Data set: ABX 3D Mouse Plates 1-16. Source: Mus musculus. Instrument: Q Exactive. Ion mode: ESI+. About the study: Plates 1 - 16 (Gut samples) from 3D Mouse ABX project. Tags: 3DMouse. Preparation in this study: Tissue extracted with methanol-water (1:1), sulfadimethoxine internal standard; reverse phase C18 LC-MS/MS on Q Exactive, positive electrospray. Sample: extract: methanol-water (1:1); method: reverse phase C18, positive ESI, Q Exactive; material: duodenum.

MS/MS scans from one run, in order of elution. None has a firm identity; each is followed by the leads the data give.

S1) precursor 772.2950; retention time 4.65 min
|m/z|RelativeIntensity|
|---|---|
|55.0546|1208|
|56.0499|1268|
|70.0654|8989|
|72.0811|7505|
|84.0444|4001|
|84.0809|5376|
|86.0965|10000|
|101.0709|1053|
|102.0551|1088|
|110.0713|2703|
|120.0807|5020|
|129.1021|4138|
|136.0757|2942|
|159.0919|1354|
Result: Low-mass fragments fit 159.0919 C10H11N2+, 136.0757 C8H10NO+, 120.0807 C8H10N+, 110.0713 C5H8N3+, 102.0551 C4H8NO2+, 101.0709 C4H9N2O+, 86.0965 C5H12N+, 84.0809 C5H10N+, 84.0444 C4H6NO+, 72.0811 C4H10N+, 70.0654 C4H8N+, 56.0499 C3H6N+, 55.0546 C4H7+. Formula: undetermined. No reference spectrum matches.

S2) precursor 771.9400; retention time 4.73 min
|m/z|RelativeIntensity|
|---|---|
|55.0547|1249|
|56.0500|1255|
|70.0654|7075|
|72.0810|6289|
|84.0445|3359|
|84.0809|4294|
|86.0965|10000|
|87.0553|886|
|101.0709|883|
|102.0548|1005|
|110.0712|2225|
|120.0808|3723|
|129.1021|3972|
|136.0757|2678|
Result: Low-mass fragments fit 136.0757 C8H10NO+, 120.0808 C8H10N+, 110.0712 C5H8N3+, 102.0548 C4H8NO2+, 101.0709 C4H9N2O+, 87.0553 C3H7N2O+, 86.0965 C5H12N+, 84.0809 C5H10N+, 84.0445 C4H6NO+, 72.0810 C4H10N+, 70.0654 C4H8N+, 56.0500 C3H6N+, 55.0547 C4H7+. Formula: undetermined. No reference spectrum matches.

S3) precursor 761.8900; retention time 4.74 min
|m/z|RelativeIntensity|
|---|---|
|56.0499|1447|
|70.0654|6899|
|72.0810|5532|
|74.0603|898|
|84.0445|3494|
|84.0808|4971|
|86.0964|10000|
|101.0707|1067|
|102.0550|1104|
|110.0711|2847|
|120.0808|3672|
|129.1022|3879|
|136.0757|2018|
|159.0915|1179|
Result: Low-mass fragments fit 159.0915 C10H11N2+, 136.0757 C8H10NO+, 120.0808 C8H10N+, 110.0711 C5H8N3+, 102.0550 C4H8NO2+, 101.0707 C4H9N2O+, 86.0964 C5H12N+, 84.0808 C5H10N+, 84.0445 C4H6NO+, 74.0603 C3H8NO+, 72.0810 C4H10N+, 70.0654 C4H8N+, 56.0499 C3H6N+. Formula: undetermined. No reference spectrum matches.

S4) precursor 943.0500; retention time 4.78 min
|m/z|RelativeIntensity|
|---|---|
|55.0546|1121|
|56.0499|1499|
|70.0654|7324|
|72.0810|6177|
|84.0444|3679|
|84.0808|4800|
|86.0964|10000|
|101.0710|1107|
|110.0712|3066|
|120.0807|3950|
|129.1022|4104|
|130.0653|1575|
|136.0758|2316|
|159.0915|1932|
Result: Low-mass fragments fit 159.0915 C10H11N2+, 136.0758 C8H10NO+, 130.0653 C9H8N+, 120.0807 C8H10N+, 110.0712 C5H8N3+, 101.0710 C4H9N2O+, 86.0964 C5H12N+, 84.0808 C5H10N+, 84.0444 C4H6NO+, 72.0810 C4H10N+, 70.0654 C4H8N+, 56.0499 C3H6N+, 55.0546 C4H7+. Formula: undetermined. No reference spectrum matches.

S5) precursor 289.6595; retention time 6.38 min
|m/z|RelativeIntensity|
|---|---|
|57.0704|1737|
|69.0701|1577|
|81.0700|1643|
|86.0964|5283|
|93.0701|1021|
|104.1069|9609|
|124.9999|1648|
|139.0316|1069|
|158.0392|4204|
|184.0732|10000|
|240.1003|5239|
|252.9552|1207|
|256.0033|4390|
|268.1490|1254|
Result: Low-mass fragments fit 86.0964 C5H12N+, 81.0700 C6H9+, 69.0701 C5H9+, 57.0704 C4H9+. Formula: undetermined. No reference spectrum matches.

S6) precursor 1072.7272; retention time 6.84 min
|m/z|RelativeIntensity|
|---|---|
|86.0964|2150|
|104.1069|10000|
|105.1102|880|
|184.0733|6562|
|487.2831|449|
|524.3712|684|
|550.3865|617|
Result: Low-mass fragments fit 104.1069 C5H14NO+, 86.0964 C5H12N+. Formula: undetermined. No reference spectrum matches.

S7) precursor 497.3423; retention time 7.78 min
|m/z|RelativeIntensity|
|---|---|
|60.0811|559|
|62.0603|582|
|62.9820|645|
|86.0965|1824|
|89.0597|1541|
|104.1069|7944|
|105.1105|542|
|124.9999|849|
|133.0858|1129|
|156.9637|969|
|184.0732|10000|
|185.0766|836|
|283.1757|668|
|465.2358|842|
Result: Ion formula C24H51NO7P+; adduct and structure open. Likely class: Glycerophospholipids. The selected precursor is its M+1 isotope peak.
